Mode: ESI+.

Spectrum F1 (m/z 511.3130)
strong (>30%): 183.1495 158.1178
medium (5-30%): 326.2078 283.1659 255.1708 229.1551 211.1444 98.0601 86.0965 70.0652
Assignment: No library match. Tentative formulas, best first: C25H43N4O7+ (100% of fragment height). Low-mass fragments fit 158.1178 C8H16NO2+, 98.0601 C5H8NO+, 86.0965 C5H12N+, 70.0652 C4H8N+. Commonly read as 86.0965 (leucine or isoleucine immonium), 70.0652 (proline immonium), though other structures fit. tR 4.9 min.

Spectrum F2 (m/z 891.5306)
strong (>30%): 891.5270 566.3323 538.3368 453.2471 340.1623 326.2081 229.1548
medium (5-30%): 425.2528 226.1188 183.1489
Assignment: Tentatively CCC(C)C(NC(=O)C(CC(N)=O)NC(=O)C(CCC(N)=O)NC(=O)C1CCCN1C(=O)C(N)CC(C)C)C(=O)N1CCCC1C(=O)N1CCCC1C(=O)NC(CC(C)C)C(=O)O or a related isomer (C42H70N10O11, [M+H]+). tR 4.9 min.
Ranked candidates for C42H70N10O11 [M+H]+: CCC(C)C(NC(=O)C(CC(N)=O)NC(=O)C(CCC(N)=O)NC(=O)C1CCCN1C(=O)C(N)CC(C)C)C(=O)N1CCCC1C(=O)N1CCCC1C(=O)NC(CC(C)C)C(=O)O (13%); none of these (87%)
Peak assignments: 891.5270 = precursor; 229.1548 = C11H21N2O3+; 226.1188 = C10H16N3O3+; 183.1489 = C10H19N2O+

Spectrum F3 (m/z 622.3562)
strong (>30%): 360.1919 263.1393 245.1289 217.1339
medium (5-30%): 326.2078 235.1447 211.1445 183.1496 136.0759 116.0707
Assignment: Tentative composition C29H48N7O8+. Another ion of the same compound would help confirm this. tR 4.9 min.
Peak assignments: 360.1919 = C19H26N3O4+; 263.1393 = C14H19N2O3+; 245.1289 = C14H17N2O2+; 235.1447 = C13H19N2O2+; 217.1339 = C13H17N2O+; 211.1445 = C11H19N2O2+; 183.1496 = C10H19N2O+; 136.0759 = C8H10NO+; 116.0707 = C5H10NO2+

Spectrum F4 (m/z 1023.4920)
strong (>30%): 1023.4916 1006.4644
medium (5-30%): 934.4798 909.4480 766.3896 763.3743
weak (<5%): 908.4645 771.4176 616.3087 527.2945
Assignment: Likely formula C50H68N10O12 ([M+Na]+, ion C50H68N10NaO12+). Likely class: Carboxylic acids and derivatives. tR 4.9 min.
Peak assignments: 1023.4916 = precursor; 1006.4644 = C50H65N9NaO12+ (loss of NH3)

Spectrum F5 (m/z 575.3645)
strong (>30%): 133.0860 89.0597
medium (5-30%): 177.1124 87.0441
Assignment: Tentatively OCCOCCOCCOCCOCCOCCCCOCCOCCOCCOCCOCCOCCO or a related isomer (C26H54O13, [M+H]+). Likely class: Organooxygen compounds. tR 4.9 min.
Peak assignments: 177.1124 = C8H17O4+; 89.0597 = C4H9O2+; 87.0441 = C4H7O2+

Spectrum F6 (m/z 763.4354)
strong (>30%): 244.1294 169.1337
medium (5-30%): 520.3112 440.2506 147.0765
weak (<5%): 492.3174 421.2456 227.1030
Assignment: Likely formula C36H58N8O10 ([M+H]+, ion C36H59N8O10+). tR 4.9 min.
Peak assignments: 244.1294 = C10H18N3O4+; 227.1030 = C10H15N2O4+; 169.1337 = C9H17N2O+; 147.0765 = C5H11N2O3+

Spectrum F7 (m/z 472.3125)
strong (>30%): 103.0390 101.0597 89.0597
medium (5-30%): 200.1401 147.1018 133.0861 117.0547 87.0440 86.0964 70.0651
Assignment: Tentative composition C21H46NO10+. The call may need more than this one scan. tR 4.9 min.
Peak assignments: 147.1018 = C7H15O3+; 117.0547 = C5H9O3+; 103.0390 = C4H7O3+; 101.0597 = C5H9O2+; 89.0597 = C4H9O2+; 87.0440 = C4H7O2+

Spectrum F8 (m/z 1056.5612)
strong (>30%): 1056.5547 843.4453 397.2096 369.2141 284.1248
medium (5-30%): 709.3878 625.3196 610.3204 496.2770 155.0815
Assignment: Likely formula C46H77N11O17 ([M+H]+, ion C46H78N11O17+). tR 4.9 min.
Peak assignments: 1056.5547 = precursor; 155.0815 = C7H11N2O2+

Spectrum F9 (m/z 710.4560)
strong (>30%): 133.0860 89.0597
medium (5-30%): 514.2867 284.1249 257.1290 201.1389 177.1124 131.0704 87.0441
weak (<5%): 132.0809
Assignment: Likely formula C31H64O16 ([M+NH4]+, ion C31H68NO16+). Likely class: Organooxygen compounds. This scan alone may not settle the call. tR 4.9 min.
Ranked candidates for C31H64O16 [M+NH4]+: COCCOCCOCCOCCOCCOCCOCCOCCOCCOCCOCCOCCOCCOCCOCCO (11%); none of these (89%)
Peak assignments: 177.1124 = C8H17O4+; 131.0704 = C6H11O3+; 89.0597 = C4H9O2+; 87.0441 = C4H7O2+

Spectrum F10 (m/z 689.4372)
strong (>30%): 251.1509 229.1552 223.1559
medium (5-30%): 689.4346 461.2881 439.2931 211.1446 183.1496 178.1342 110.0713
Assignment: Tentatively CC(C)CC(NC(=O)C1CCCN1C(=O)C(CC(C)C)NC(=O)C1CCCN1C(=O)C(CC(C)C)NC(=O)C(N)Cc1cnc[nH]1)C(=O)O or a related isomer (C34H56N8O7, [M+H]+). tR 4.9 min.
Ranked candidates for C34H56N8O7 [M+H]+: CC(C)CC(NC(=O)C1CCCN1C(=O)C(CC(C)C)NC(=O)C1CCCN1C(=O)C(CC(C)C)NC(=O)C(N)Cc1cnc[nH]1)C(=O)O (31%); CC(C)CC(N)C(=O)NC(Cc1cnc[nH]1)C(=O)NC(CC(C)C)C(=O)N1CCCC1C(=O)NC(CC(C)C)C(=O)N1CCCC1C(=O)O (4%); none of these (65%)
Peak assignments: 689.4346 = precursor; 461.2881 = C23H37N6O4+; 251.1509 = C12H19N4O2+; 229.1552 = C11H21N2O3+; 223.1559 = C11H19N4O+; 211.1446 = C11H19N2O2+; 183.1496 = C10H19N2O+; 178.1342 = C10H16N3+; 110.0713 = C5H8N3+

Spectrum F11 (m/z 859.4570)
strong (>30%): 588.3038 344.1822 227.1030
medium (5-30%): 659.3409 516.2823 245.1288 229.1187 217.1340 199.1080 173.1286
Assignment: Likely formula C41H62N8O12 ([M+H]+, ion C41H63N8O12+). tR 4.9 min.
Peak assignments: 245.1288 = C14H17N2O2+; 229.1187 = C10H17N2O4+; 227.1030 = C10H15N2O4+; 217.1340 = C13H17N2O+; 199.1080 = C9H15N2O3+; 173.1286 = C8H17N2O2+

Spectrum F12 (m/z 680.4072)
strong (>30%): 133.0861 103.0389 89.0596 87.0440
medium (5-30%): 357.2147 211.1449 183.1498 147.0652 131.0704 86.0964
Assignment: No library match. Formula: undetermined. Low-mass fragments fit 147.0652 C6H11O4+, 131.0704 C6H11O3+, 103.0389 C4H7O3+, 89.0596 C4H9O2+, 87.0440 C4H7O2+, 86.0964 C5H12N+. Commonly read as 89.0596 (polyethylene glycol unit), though other structures fit. tR 4.9 min.

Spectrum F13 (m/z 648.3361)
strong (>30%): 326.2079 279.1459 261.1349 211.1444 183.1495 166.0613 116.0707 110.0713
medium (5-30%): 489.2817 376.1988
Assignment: Tentative composition C30H46N7O9+. tR 4.9 min.
Peak assignments: 376.1988 = C18H26N5O4+; 279.1459 = C13H19N4O3+; 261.1349 = C13H17N4O2+; 211.1444 = C11H19N2O2+; 183.1495 = C10H19N2O+; 166.0613 = C7H8N3O2+; 116.0707 = C5H10NO2+; 110.0713 = C5H8N3+

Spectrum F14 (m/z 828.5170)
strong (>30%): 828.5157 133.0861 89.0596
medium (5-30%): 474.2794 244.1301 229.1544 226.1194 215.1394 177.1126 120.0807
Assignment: Tentatively OCCOCCOCCOCCOCCOCCOCCOCCOCCOCCOCCOCCOCCOCCOCCOCCOCCOCCO (C36H74O19, [M+NH4]+). Likely class: Organooxygen compounds. This scan alone may not settle the call. tR 4.9 min.
Ranked candidates for C36H74O19 [M+NH4]+: OCCOCCOCCOCCOCCOCCOCCOCCOCCOCCOCCOCCOCCOCCOCCOCCOCCOCCO (64%); none of these (36%)
Peak assignments: 828.5157 = precursor; 177.1126 = C8H17O4+; 89.0596 = C4H9O2+

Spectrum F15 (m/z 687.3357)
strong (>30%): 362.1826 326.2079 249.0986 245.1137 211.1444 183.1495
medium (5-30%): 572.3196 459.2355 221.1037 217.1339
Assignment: Likely formula C33H46N6O10 ([M+H]+, ion C33H47N6O10+). tR 4.9 min.
Peak assignments: 362.1826 = C17H24N5O4+; 326.2079 = C16H28N3O4+; 249.0986 = C11H13N4O3+; 221.1037 = C10H13N4O2+; 217.1339 = C13H17N2O+; 211.1444 = C11H19N2O2+; 183.1495 = C10H19N2O+

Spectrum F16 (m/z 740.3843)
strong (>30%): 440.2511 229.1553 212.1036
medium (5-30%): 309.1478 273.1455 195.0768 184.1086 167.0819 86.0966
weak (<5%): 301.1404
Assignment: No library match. Formula: undetermined. Low-mass fragments fit 167.0819 C8H11N2O2+, 86.0966 C5H12N+. tR 4.9 min.

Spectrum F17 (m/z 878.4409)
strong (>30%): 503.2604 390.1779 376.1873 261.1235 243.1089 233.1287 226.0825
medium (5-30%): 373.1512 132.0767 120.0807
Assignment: Likely formula C43H59N9O11 ([M+H]+, ion C43H60N9O11+). tR 4.9 min.
Peak assignments: 261.1235 = C14H17N2O3+; 243.1089 = C9H15N4O4+; 233.1287 = C13H17N2O2+; 226.0825 = C9H12N3O4+; 132.0767 = C4H10N3O2+; 120.0807 = C8H10N+

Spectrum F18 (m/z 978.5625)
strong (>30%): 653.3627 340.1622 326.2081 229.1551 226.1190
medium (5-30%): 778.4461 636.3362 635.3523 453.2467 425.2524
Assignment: Likely formula C45H75N11O13 ([M+H]+, ion C45H76N11O13+). tR 4.9 min.
Peak assignments: 229.1551 = C11H21N2O3+; 226.1190 = C10H16N3O3+

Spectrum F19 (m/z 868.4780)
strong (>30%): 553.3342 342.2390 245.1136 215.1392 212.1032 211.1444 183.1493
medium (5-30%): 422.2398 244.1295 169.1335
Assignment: Tentative composition C39H66N9O13+. tR 4.9 min.
Peak assignments: 245.1136 = C10H17N2O5+; 244.1295 = C10H18N3O4+; 215.1392 = C10H19N2O3+; 212.1032 = C9H14N3O3+; 211.1444 = C11H19N2O2+; 183.1493 = C10H19N2O+; 169.1335 = C9H17N2O+

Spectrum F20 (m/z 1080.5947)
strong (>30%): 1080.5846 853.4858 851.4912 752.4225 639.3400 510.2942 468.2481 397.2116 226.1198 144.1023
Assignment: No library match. Formula: undetermined. Low-mass fragments fit 144.1023 C7H14NO2+. tR 4.9 min.

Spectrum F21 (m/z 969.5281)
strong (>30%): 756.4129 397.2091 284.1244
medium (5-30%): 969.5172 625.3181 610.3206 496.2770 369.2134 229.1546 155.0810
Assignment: Tentative composition C43H73N10O15+. tR 5.0 min.
Peak assignments: 969.5172 = precursor; 284.1244 = C12H18N3O5+; 229.1546 = C11H21N2O3+; 155.0810 = C7H11N2O2+

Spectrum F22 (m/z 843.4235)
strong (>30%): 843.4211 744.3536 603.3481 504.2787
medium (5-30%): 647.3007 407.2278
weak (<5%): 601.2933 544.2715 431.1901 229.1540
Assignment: Tentative composition C38H60N8NaO12+. tR 5.0 min.
Ranked candidates for C38H60N8O12 [M+Na]+: CC(C)CC(NC(=O)C(NC(=O)C1CCCN1C(=O)C(CCC(=O)O)NC(=O)C1CCC(=O)N1)C(C)C)C(=O)NCC(=O)N1CCCC1C(=O)NC(C(=O)O)C(C)C (in silico) (10%); none of these (90%)
Peak assignments: 843.4211 = precursor; 744.3536 = C33H51N7NaO11+ (loss of C5H9NO); 229.1540 = C11H21N2O3+

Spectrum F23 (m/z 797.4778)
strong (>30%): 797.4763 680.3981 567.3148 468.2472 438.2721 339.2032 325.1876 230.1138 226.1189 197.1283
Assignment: Likely formula C37H64N8O11 ([M+H]+, ion C37H65N8O11+). tR 5.0 min.
Peak assignments: 797.4763 = precursor; 680.3981 = C32H54N7O9+ (loss of C5H11NO2); 438.2721 = C21H36N5O5+; 230.1138 = C9H16N3O4+; 226.1189 = C10H16N3O3+; 197.1283 = C10H17N2O2+

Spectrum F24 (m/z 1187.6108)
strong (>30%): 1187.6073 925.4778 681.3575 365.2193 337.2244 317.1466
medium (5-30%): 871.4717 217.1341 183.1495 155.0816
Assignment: Likely formula C58H82N12O15 ([M+H]+, ion C58H83N12O15+). tR 5.0 min.
Peak assignments: 1187.6073 = precursor; 337.2244 = C17H29N4O3+; 217.1341 = C13H17N2O+; 183.1495 = C10H19N2O+; 155.0816 = C7H11N2O2+

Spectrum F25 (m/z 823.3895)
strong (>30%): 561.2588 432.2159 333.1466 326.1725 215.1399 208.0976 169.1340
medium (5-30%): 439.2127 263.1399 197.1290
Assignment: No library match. Formula: undetermined. Low-mass fragments fit 169.1340 C9H17N2O+. tR 5.0 min.

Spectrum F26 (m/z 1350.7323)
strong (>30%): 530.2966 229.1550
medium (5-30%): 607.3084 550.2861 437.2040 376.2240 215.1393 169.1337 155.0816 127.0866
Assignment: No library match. Formula: undetermined. Low-mass fragments fit 169.1337 C9H17N2O+, 155.0816 C7H11N2O2+, 127.0866 C6H11N2O+. tR 5.0 min.

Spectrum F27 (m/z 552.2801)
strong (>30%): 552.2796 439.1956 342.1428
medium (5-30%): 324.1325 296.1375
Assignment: Tentatively CC(C)CC(NC(=O)C1CCCN1C(=O)C(Cc1ccccc1)NC(=O)C1CCCN1C(=O)CN)C(=O)O or a related isomer (C27H39N5O6, [M+Na]+). Likely class: Polypeptides. tR 5.0 min.
Ranked candidates for C27H39N5O6 [M+Na]+: CCC(C)C(NC(=O)C1CCCN1C(=O)C(Cc1ccccc1)NC(=O)C1CCCN1C(=O)CN)C(=O)O (30%); CC(C)CC(NC(=O)C1CCCN1C(=O)C(Cc1ccccc1)NC(=O)C1CCCN1C(=O)CN)C(=O)O (19%); none of these (51%)
Peak assignments: 552.2796 = precursor; 439.1956 = C21H28N4NaO5+ (loss of C6H11NO); 342.1428 = C16H21N3NaO4+; 324.1325 = C16H19N3NaO3+; 296.1375 = C15H19N3NaO2+

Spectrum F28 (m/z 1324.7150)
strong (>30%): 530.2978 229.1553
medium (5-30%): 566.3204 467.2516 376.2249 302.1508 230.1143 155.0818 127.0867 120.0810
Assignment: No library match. Formula: undetermined. Low-mass fragments fit 155.0818 C7H11N2O2+, 127.0867 C6H11N2O+, 120.0810 C8H10N+. tR 5.0 min.

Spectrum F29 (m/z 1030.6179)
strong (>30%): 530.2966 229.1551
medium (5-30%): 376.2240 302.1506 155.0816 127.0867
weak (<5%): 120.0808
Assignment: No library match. Formula: undetermined. Low-mass fragments fit 155.0816 C7H11N2O2+, 127.0867 C6H11N2O+. tR 5.0 min.

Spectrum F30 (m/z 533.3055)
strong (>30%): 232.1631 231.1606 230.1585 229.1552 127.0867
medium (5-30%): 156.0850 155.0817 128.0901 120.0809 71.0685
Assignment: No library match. Formula: undetermined. Low-mass fragments fit 155.0817 C7H11N2O2+, 127.0867 C6H11N2O+, 120.0809 C8H10N+. tR 5.0 min.

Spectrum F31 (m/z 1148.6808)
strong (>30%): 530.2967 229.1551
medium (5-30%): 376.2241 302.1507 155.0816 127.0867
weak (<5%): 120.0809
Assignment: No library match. Formula: undetermined. Low-mass fragments fit 155.0816 C7H11N2O2+, 127.0867 C6H11N2O+. tR 5.0 min.

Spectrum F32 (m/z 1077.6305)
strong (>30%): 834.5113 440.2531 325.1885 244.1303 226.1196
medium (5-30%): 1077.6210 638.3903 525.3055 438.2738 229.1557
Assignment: Likely formula C50H84N12O14 ([M+H]+, ion C50H85N12O14+). tR 5.0 min.
Peak assignments: 1077.6210 = precursor; 325.1885 = C16H21N8+; 229.1557 = C11H21N2O3+; 226.1196 = C10H16N3O3+

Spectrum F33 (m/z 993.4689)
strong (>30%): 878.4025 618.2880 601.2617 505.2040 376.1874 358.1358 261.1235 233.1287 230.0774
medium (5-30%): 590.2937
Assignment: Likely formula C47H64N10O14 ([M+H]+, ion C47H65N10O14+). tR 5.0 min.
Peak assignments: 878.4025 = C42H56N9O12+ (loss of C5H9NO2); 261.1235 = C14H17N2O3+; 233.1287 = C13H17N2O2+; 230.0774 = C8H12N3O5+

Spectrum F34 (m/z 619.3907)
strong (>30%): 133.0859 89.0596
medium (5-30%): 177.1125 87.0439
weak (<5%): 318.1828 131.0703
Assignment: Tentative composition C28H59O14+. tR 5.0 min.
Peak assignments: 177.1125 = C8H17O4+; 131.0703 = C6H11O3+; 89.0596 = C4H9O2+; 87.0439 = C4H7O2+

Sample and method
Species: Escherichia coli
MS platform: Orbitrap ID-X
Sample: method: Orbitrap ID-X LC-MS/MS; extract: XAD resin; medium: M20
Title: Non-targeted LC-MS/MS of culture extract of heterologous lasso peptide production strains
